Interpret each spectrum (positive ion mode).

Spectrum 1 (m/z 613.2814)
mz 462.2675 I 999
mz 337.2523 I 450
mz 126.0219 I 331 id C2H8NO3S+
mz 480.2793 I 274
mz 463.2702 I 259
mz 319.2419 I 220
mz 498.2887 I 171 id C23H48NO6S2+
mz 208.0634 I 158 id C7H14NO4S+
mz 209.1324 I 142
mz 338.2557 I 138
mz 227.1434 I 119 id C16H19O+
mz 481.2791 I 90
mz 180.1020 I 77 id C10H14NO2+
mz 213.1640 I 74 id C16H21+
mz 159.1168 I 69 id C12H15+
mz 95.0855 I 68 id C7H11+
mz 199.1484 I 67 id C15H19+
mz 499.2886 I 67
mz 107.0855 I 64 id C8H11+
mz 185.1325 I 63 id C14H17+
mz 320.2455 I 59
mz 147.1168 I 58
mz 86.0966 I 56 id C5H12N+
mz 227.1787 I 55 id C17H23+
mz 133.1015 I 54
mz 516.2977 I 52 id C26H46NO7S+ loss of H3NO3S
mz 311.1357 I 51
mz 211.1486 I 50 id C16H19+
Which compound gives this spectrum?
Tentatively 3-Sulfocholyltaurine, CC(CCC(=O)NCCS(=O)(=O)O)C1CCC2C3C(O)CC4CC(OS(=O)(=O)O)CCC4(C)C3CC(O)C12C or a related isomer (C26H45NO10S2, [M+NH4]+). Likely class: Steroids and steroid derivatives. Confidence 0.52. Retention time: 224 s.
Chance of each structure for C26H45NO10S2 [M+NH4]+: 3-Sulfocholyltaurine, CC(CCC(=O)NCCS(=O)(=O)O)C1CCC2C3C(O)CC4CC(OS(=O)(=O)O)CCC4(C)C3CC(O)C12C (28%); CC(CCC(=O)NCCS(=O)(=O)O)C1CCC2C3C(OS(=O)(=O)O)CC4CC(O)CCC4(C)C3CC(O)C12C (14%); CC(CCC(=O)NCCS(=O)(=O)O)C1CCC2C3C(O)CC4CC(O)CCC4(C)C3CC(OS(=O)(=O)O)C12C (in silico) (3%); none of these (55%)

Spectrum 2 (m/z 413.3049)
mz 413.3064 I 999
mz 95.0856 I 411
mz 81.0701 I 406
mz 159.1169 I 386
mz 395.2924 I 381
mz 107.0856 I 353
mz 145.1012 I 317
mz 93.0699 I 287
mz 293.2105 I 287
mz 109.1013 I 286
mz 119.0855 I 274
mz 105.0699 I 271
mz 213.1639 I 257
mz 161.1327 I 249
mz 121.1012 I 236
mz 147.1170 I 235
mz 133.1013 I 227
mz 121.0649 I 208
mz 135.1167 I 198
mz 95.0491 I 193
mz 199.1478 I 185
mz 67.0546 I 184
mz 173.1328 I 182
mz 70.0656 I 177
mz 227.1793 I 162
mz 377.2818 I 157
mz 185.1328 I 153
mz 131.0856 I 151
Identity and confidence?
Neutral losses: H2O to 395.2924. By mass alone: 173.1328 C13H17+, 161.1327 C12H17+, 159.1169 C12H15+, 135.1167 C10H15+, 131.0856 C10H11+, 119.0855 C9H11+, 109.1013 C8H13+, 107.0856 C8H11+, 105.0699 C8H9+, 95.0856 C7H11+, 93.0699 C7H9+, 81.0701 C6H9+, 70.0656 C4H8N+, 67.0546 C5H7+. Possible markers: 70.0656 (proline immonium). Retention time: 229 s.

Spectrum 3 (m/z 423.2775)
mz 371.2581 I 999
mz 353.2477 I 575
mz 126.0220 I 553
mz 81.0701 I 365 id C6H9+
mz 369.2427 I 275 id C24H33O3+ loss of 3 H2O
mz 95.0855 I 256 id C7H11+
mz 109.1013 I 217 id C8H13+
mz 121.1013 I 205
mz 159.1172 I 203 id C12H15+
mz 107.0856 I 195 id C8H11+
mz 387.2539 I 191 id C24H35O4+ loss of 2 H2O
mz 93.0700 I 178 id C7H9+
mz 145.1010 I 174
mz 85.0649 I 168 id C5H9O+
mz 133.1011 I 165
mz 219.1745 I 162 id C15H23O+
mz 74.0716 I 158
mz 277.2166 I 155 id C18H29O2+
mz 351.2330 I 152 id C24H31O2+ loss of H8O4
mz 67.0546 I 150 id C5H7+
mz 123.1169 I 148 id C9H15+
mz 105.0699 I 145 id C8H9+
mz 173.1174 I 140 id C9H17O3+
mz 119.0858 I 140 id C9H11+
mz 125.0962 I 137 id C8H13O+
mz 157.1013 I 137 id C12H13+
mz 135.1171 I 134 id C10H15+
mz 195.1380 I 125 id C12H19O2+
Identity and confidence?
Best ion formula, uncertain: C24H39O6+. A better scan would help confirm this. Confidence 0.56. Retention time: 219 s.

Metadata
Sample origin: Mus musculus
MS platform: Q Exactive
Study design: Untargeted metabolomics of mice exposed to sleep disruption.
Preparation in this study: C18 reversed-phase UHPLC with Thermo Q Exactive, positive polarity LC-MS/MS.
Treatment: sleep disruption (group not specified)
Strain: C57BL/6N
Method: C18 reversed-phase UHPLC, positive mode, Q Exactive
Project: ONR MouseStudy
Keywords: Sleep disruption
